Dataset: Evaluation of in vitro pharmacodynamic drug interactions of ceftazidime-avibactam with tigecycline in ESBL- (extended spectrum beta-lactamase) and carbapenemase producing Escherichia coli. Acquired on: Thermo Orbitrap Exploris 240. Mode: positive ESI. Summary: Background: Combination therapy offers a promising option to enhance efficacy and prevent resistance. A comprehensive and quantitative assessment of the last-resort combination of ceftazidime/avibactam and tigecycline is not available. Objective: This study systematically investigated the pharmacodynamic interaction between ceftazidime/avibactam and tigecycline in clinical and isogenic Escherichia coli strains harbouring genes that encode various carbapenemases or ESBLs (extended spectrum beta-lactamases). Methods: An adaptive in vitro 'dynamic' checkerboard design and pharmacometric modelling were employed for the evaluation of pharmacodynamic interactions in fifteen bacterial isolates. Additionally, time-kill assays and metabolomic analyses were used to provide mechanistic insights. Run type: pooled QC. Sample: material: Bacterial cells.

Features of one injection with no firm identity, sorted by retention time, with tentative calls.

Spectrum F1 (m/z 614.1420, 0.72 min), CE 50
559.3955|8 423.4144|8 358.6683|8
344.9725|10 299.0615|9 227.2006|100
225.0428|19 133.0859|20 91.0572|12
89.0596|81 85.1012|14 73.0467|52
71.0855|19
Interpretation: Small ions: 133.0859 C6H13O3+, 89.0596 C4H9O2+, 85.1012 C6H13+, 71.0855 C5H11+. Possible markers: 133.0859 (polyethylene glycol unit), 89.0596 (polyethylene glycol unit). Formula: undetermined. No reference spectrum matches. The spectrum may be mixed.

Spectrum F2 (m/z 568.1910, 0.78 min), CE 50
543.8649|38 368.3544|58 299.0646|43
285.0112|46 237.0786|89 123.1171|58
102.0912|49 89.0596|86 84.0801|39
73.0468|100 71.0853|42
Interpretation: Reads as siloxane background ion. This scan alone may not settle the call.

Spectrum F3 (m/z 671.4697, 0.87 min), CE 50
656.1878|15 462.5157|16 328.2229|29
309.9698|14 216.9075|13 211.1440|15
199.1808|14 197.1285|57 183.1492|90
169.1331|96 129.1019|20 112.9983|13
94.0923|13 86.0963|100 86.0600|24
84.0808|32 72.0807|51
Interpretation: Formula candidates: C33H63N6O8+ (80% of fragment height). Top candidate: [M+H]+ of C33H62N6O8. Assuming C33H63N6O8+: fragments: 328.2229 C16H30N3O4+, 211.1440 C11H19N2O2+, 199.1808 C11H23N2O+, 197.1285 C10H17N2O2+, 183.1492 C10H19N2O+, 169.1331 C9H17N2O+, 129.1019 C6H13N2O+, 112.9983 C3HN2O3+, 86.0963 C5H12N+, 86.0600 C4H8NO+, 84.0808 C5H10N+, 72.0807 C4H10N+. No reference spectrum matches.

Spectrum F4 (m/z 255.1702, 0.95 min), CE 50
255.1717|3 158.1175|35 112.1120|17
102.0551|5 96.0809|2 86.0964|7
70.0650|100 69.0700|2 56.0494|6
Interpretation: C13H23N2O3+; most likely C13H22N2O3 as [M+H]+. No structure assigned. Likely class: Carboxylic acids and derivatives.
Annotated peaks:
  56.0494: C3H6N+
  70.0650: C4H8N+
  86.0964: C5H12N+
  102.0551: C4H8NO2+
  112.1120: C7H14N+
  158.1175: C8H16NO2+
  255.1717: precursor

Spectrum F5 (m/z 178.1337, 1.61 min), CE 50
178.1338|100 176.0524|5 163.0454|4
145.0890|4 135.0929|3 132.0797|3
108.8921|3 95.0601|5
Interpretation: The ion is C10H16N3+. This scan alone may not settle the call. The spectrum may be mixed.

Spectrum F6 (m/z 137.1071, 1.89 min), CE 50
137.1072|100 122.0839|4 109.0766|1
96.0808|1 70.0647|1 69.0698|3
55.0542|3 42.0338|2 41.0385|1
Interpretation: Tentatively 2,3,5,6-Tetramethylpyrazine, Cc1nc(C)c(C)nc1C (C8H12N2, [M+H]+). Likely class: Diazines.
Chance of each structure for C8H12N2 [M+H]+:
  2,3,5,6-Tetramethylpyrazine, Cc1nc(C)c(C)nc1C: 52%
  5-Ethyl-2,3-dimethylpyrazine, CCc1cnc(C)c(C)n1: 17%
  2-ethyl-3,5-dimethylpyrazine, CCc1ncc(C)nc1C: 9%
  3-Ethyl-2,5-dimethylpyrazine, CCc1nc(C)cnc1C: 7%
  5-ethyl-2,4-dimethylpyrimidine, CCc1cnc(C)nc1C: 6%
  not listed: 9%
Annotated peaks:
  41.0385: C3H5+
  42.0338: C2H4N+
  55.0542: C4H7+
  69.0698: C5H9+
  70.0647: C4H8N+
  96.0808: C6H10N+
  109.0766: C6H9N2+
  122.0839: C7H10N2+•
  137.1072: precursor

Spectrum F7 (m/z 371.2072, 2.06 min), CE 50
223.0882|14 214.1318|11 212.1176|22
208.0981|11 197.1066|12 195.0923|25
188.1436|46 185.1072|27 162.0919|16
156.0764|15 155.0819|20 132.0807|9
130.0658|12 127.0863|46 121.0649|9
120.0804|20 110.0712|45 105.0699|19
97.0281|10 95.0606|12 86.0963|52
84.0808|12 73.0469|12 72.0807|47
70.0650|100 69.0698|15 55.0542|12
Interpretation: Formula candidates: C20H27N4O3+ (80% of fragment height). Top candidate: [M+H]+ of C20H26N4O3. Assuming C20H27N4O3+: main product ions: 212.1176 C13H14N3+, 197.1066 C13H13N2+, 195.0923 C13H11N2+, 188.1436 C13H18N+, 185.1072 C12H13N2+, 162.0919 C10H12NO+, 156.0764 C6H10N3O2+, 155.0819 C7H11N2O2+, 132.0807 C9H10N+, 130.0658 C9H8N+, 127.0863 C6H11N2O+, 121.0649 C8H9O+, 120.0804 C8H10N+, 110.0712 C5H8N3+, 105.0699 C8H9+, 97.0281 C5H5O2+, 95.0606 C5H7N2+, 86.0963 C5H12N+, 84.0808 C5H10N+, 72.0807 C4H10N+, 70.0650 C4H8N+, 69.0698 C5H9+, 55.0542 C4H7+. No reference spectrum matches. The spectrum may be mixed.

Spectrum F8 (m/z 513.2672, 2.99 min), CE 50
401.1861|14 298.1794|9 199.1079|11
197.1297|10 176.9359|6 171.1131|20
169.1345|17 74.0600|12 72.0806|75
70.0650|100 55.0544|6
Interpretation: C25H38N4NaO6+; most likely C25H38N4O6 as [M+Na]+. No structure assigned. This scan alone may not settle the call.
Annotated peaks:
  55.0544: C4H7+
  70.0650: C4H8N+
  72.0806: C4H10N+
  74.0600: C3H8NO+
  171.1131: C8H15N2O2+
  199.1079: C9H15N2O3+
  298.1794: C19H24NO2+

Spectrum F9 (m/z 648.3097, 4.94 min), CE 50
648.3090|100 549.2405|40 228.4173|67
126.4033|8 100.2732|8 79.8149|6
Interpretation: Best ion formula, uncertain: C28H47KN7O8+. This ion alone may not settle the call.

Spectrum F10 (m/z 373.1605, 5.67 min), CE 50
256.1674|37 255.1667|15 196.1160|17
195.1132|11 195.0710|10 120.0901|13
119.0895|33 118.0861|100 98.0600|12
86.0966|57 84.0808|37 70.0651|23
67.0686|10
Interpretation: Small ions: 118.0861 C5H12NO2+, 98.0600 C5H8NO+, 86.0966 C5H12N+, 84.0808 C5H10N+, 70.0651 C4H8N+. Possible markers: 86.0966 (leucine or isoleucine immonium), 84.0808 (lysine or pipecolate immonium), 70.0651 (proline immonium). Formula: undetermined. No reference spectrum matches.

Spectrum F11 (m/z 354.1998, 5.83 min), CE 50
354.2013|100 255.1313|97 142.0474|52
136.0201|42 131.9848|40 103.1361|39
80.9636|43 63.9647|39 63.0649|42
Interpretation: The ion is C15H29N3NaO5+. This ion alone may not settle the call.

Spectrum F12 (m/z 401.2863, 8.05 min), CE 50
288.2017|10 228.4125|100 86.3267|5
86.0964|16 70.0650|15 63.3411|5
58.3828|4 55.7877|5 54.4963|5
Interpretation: Best ion formula, uncertain: C18H37N6O4+. Much of the strong signal is not assigned to this ion.

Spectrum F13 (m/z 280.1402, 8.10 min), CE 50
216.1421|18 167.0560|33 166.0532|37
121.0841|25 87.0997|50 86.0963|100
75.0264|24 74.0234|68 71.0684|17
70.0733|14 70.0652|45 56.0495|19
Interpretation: C11H23N2O4S+; most likely C11H22N2O4S as [M+H]+. No structure assigned. Likely class: Carboxylic acids and derivatives. The selected precursor is its M+1 isotope peak.

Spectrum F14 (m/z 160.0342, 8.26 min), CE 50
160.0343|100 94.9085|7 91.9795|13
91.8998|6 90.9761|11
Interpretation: Reads as inorganic or metal-containing ion.

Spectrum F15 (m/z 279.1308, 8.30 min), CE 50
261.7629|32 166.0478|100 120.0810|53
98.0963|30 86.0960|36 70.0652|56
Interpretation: Best ion formula, uncertain: C12H20N2NaO4+. This ion alone may not settle the call.
Annotated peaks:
  70.0652: C4H8N+
  86.0960: C5H12N+
  98.0963: C6H12N+
  120.0810: C8H10N+
  166.0478: C6H9NNaO3+

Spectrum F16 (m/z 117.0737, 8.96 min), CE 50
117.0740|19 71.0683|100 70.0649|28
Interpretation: The ion is C5H10NO2+. The selected precursor is its M+1 isotope peak.

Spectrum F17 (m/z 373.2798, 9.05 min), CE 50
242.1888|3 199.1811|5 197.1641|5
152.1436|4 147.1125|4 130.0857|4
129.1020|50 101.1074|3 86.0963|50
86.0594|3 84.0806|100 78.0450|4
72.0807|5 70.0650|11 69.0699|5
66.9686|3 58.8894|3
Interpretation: Tentatively Leu-Lys-Leu, CC(C)CC(N)C(=O)NC(CCCCN)C(=O)NC(CC(C)C)C(=O)O or a related isomer (C18H36N4O4, [M+H]+).
Annotated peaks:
  69.0699: C5H9+
  70.0650: C4H8N+
  72.0807: C4H10N+
  84.0806: C5H10N+
  86.0963: C5H12N+
  129.1020: C6H13N2O+
  152.1436: C10H18N+
  197.1641: C11H21N2O+
  199.1811: C11H23N2O+

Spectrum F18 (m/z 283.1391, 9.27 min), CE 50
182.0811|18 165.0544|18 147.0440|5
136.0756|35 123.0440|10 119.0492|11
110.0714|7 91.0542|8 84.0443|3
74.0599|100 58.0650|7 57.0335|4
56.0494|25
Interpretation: Best ion formula, uncertain: C12H19N4O4+. This ion alone may not settle the call. The spectrum may be mixed.
Annotated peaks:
  56.0494: C3H6N+
  57.0335: C3H5O+
  58.0650: C3H8N+
  74.0599: C3H8NO+
  91.0542: C7H7+
  110.0714: C5H8N3+
  119.0492: C8H7O+
  123.0440: C7H7O2+
  136.0756: C8H10NO+
  147.0440: C9H7O2+
  165.0544: C9H9O3+
  182.0811: C9H12NO3+

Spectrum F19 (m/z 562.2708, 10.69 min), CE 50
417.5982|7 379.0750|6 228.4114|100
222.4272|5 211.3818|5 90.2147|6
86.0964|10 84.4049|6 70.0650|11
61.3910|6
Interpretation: The ion is C23H40N5O11+. This scan alone may not settle the call. Much of the strong signal is not assigned to this ion.
